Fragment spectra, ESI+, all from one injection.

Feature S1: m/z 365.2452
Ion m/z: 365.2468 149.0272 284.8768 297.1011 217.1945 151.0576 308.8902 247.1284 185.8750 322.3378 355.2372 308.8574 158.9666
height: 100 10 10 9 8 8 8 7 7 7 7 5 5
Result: Tentative composition C23H34NaO2+. This ion alone may not settle the call. Retention time: 673 s.

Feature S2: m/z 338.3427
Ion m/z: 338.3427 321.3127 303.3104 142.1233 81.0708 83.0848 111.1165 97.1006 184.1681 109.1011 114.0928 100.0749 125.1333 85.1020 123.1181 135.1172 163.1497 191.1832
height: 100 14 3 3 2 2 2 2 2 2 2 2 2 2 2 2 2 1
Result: Ion formula C22H44NO+; adduct and structure open. This scan alone may not settle the call. Retention time: 706 s.

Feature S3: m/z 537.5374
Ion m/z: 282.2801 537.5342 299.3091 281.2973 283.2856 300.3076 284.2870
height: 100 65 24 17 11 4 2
annotation: [C18H36NO+] [C34H69N2O2+ (precursor)] - - - - -
Result: Likely formula C34H68N2O2 ([M+H]+, ion C34H69N2O2+). This scan alone may not settle the call. Estimated probability 0.76. Retention time: 697 s.
Chance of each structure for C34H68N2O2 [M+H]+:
- N-[2-(hexadecanoylamino)ethyl]hexadecanamide, CCCCCCCCCCCCCCCC(=O)NCCNC(=O)CCCCCCCCCCCCCCC: 27%
- 2-hexyl-N-[2-(2-hexyldecanoylamino)ethyl]decanamide, CCCCCCCCC(CCCCCC)C(=O)NCCNC(=O)C(CCCCCC)CCCCCCCC: 3%
- something else: 70%

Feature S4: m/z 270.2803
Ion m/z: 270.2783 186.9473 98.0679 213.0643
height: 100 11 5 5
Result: Tentative composition C17H36NO+. Retention time: 676 s.

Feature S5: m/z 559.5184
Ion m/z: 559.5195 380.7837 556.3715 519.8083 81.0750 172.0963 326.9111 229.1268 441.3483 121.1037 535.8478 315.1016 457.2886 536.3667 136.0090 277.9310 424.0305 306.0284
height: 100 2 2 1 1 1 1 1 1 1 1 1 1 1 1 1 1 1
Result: Ion formula C34H68N2NaO2+; adduct and structure open. This ion alone may not settle the call. Retention time: 696 s.

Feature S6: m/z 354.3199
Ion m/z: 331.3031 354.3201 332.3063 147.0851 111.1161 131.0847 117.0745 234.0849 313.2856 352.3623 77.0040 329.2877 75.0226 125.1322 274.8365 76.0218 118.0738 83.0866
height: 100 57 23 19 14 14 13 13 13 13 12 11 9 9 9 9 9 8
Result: Low-mass fragments fit 125.1322 C9H17+. Retention time: 697 s.

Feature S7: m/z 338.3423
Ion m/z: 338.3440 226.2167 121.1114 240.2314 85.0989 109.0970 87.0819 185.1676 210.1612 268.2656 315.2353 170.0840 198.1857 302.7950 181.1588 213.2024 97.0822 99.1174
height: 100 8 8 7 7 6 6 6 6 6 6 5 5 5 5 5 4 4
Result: Tentative composition C22H44NO+. Retention time: 708 s.

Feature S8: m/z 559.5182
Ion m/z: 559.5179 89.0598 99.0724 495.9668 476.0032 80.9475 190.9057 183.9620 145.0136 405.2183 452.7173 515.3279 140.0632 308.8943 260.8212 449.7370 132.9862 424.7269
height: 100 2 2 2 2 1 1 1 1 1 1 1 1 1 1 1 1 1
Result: Ion formula C34H68N2NaO2+; adduct and structure open. This ion alone may not settle the call. Retention time: 698 s.

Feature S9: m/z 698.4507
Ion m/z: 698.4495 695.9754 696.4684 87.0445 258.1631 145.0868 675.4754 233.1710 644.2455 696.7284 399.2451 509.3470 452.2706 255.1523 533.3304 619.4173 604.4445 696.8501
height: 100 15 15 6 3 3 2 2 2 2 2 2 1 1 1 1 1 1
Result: Low-mass fragments fit 145.0868 C7H13O3+, 87.0445 C4H7O2+. Retention time: 720 s.

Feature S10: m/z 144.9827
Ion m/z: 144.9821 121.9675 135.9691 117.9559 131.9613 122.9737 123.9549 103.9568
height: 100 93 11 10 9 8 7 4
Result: Reads as inorganic or metal-containing ion. Estimated probability 0.80. Retention time: 690 s.

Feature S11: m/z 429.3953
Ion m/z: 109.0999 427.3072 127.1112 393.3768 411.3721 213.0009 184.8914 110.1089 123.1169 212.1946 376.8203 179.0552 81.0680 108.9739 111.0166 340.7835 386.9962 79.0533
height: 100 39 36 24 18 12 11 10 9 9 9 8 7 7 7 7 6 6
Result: Tentative composition C26H53O4+. Retention time: 709 s.

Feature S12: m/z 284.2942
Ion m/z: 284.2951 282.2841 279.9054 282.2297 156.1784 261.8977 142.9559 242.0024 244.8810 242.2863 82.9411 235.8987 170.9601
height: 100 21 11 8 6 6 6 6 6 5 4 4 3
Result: Tentative composition C18H38NO+. This scan alone may not settle the call. Retention time: 701 s.

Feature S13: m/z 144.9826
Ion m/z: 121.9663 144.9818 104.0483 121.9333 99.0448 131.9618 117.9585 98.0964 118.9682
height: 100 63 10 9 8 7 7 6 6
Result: Reads as inorganic or metal-containing ion. Estimated probability 0.80. Retention time: 692 s.

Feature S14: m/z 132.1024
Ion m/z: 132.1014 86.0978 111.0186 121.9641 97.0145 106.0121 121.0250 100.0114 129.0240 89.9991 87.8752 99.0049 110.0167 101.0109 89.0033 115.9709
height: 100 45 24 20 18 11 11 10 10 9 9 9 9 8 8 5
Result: Ion formula C6H14NO2+; adduct and structure open. This scan alone may not settle the call. Retention time: 665 s.

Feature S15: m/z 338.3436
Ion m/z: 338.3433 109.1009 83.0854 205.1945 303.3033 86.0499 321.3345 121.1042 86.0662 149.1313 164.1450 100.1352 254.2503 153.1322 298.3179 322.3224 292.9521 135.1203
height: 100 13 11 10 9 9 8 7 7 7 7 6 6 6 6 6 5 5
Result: Likely formula C22H43NO ([M+H]+, ion C22H44NO+). Retention time: 704 s.

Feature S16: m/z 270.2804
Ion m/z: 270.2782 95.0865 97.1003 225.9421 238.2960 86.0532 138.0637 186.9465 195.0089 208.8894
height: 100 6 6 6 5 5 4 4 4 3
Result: Tentative composition C17H36NO+. Retention time: 679 s.

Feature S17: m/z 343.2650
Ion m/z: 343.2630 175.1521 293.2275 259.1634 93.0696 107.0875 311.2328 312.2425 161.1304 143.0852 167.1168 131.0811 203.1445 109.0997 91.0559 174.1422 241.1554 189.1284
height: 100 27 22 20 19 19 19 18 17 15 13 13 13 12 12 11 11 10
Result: Tentative composition C23H35O2+. This scan alone may not settle the call. Retention time: 671 s.

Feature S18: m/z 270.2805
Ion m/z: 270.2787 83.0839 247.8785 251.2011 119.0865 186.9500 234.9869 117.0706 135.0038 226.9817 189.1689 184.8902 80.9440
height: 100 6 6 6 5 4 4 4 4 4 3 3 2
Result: Tentative composition C17H36NO+. This scan alone may not settle the call. Retention time: 675 s.

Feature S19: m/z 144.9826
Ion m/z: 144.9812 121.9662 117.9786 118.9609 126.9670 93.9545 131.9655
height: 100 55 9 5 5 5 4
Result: Reads as inorganic or metal-containing ion. Estimated probability 0.80. Retention time: 658 s.

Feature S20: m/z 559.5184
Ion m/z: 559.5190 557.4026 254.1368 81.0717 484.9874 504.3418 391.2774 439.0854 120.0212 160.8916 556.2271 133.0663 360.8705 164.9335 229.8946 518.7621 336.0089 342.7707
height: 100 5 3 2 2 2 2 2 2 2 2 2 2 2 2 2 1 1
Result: Ion formula C34H68N2NaO2+; adduct and structure open. This ion alone may not settle the call. Retention time: 695 s.

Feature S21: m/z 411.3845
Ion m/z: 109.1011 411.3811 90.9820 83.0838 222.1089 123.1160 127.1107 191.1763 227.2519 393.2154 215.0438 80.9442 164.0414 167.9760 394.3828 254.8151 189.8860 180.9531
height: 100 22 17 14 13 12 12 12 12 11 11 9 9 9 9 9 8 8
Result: Tentative composition C26H51O3+. Retention time: 709 s.

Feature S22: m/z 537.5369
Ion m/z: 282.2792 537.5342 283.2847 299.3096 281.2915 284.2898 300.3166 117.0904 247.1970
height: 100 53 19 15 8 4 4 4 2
annotation: [C18H36NO+] [C34H69N2O2+ (precursor)] - - - - - - -
Result: Likely formula C34H68N2O2 ([M+H]+, ion C34H69N2O2+). This scan alone may not settle the call. Estimated probability 0.77. Retention time: 695 s.
Chance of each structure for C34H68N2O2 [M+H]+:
- N-[2-(hexadecanoylamino)ethyl]hexadecanamide, CCCCCCCCCCCCCCCC(=O)NCCNC(=O)CCCCCCCCCCCCCCC: 27%
- 2-hexyl-N-[2-(2-hexyldecanoylamino)ethyl]decanamide, CCCCCCCCC(CCCCCC)C(=O)NCCNC(=O)C(CCCCCC)CCCCCCCC: 3%
- something else: 70%

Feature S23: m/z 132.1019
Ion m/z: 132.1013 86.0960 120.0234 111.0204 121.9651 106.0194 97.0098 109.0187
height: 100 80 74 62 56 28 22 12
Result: Likely formula C6H13NO2 ([M+H]+, ion C6H14NO2+). Some main peaks are unassigned, so the spectrum may be mixed. Retention time: 686 s.

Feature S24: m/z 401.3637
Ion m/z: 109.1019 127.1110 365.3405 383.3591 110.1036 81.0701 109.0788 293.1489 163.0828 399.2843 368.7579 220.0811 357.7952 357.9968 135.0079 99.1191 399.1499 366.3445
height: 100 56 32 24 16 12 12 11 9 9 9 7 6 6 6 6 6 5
annotation: [C8H13+] [C8H15O+] [C24H45O2+ (loss of 2 H2O)] - - [C6H9+] - - - - - - - - - - - -
Result: Tentative composition C24H49O4+. This ion alone may not settle the call. Estimated probability 0.67. Retention time: 660 s.

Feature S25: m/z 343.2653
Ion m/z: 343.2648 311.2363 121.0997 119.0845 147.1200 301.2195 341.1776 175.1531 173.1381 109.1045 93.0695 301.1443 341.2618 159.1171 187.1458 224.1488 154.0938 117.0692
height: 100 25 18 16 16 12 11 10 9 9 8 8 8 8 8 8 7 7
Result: Tentative composition C23H35O2+. This scan alone may not settle the call. Retention time: 673 s.

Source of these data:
Organism: Mus musculus
MS platform: Bruker impact HD (Q-TOF)
Preparation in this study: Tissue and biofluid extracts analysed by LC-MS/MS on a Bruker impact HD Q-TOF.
Run details: material: maternal liver; treatment: saline (vehicle control); time: embryonic day 17.5
Title: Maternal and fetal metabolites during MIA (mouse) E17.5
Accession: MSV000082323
